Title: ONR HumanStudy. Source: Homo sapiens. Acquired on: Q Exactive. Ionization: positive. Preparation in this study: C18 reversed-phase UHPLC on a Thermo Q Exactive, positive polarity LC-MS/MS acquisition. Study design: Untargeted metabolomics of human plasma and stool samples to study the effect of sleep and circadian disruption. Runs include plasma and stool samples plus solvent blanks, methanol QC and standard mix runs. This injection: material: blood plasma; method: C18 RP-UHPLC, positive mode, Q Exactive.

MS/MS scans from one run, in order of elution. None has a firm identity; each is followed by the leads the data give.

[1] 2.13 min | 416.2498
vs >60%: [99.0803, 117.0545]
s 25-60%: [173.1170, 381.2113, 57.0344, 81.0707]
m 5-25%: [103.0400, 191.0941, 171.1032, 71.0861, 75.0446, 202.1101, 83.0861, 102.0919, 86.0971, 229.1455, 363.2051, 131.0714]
Mass differences fit H2O + NH3 to 381.2113. Small ions: 117.0545 C5H9O3+, 81.0707 C6H9+, 57.0344 C3H5O+.

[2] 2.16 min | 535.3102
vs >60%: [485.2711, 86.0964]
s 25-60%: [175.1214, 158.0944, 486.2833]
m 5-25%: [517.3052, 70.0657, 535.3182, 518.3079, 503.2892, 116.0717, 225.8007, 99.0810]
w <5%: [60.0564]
Small ions: 116.0717 C5H10NO2+, 86.0964 C5H12N+, 70.0657 C4H8N+.

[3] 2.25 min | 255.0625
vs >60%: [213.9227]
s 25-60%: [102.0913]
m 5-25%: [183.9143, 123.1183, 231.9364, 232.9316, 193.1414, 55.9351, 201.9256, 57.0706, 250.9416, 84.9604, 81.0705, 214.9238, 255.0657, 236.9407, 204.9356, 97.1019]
Best ion formula, uncertain: C10H16KO5+. This ion alone may not settle the call. Some main peaks are unassigned, so the spectrum may be mixed.
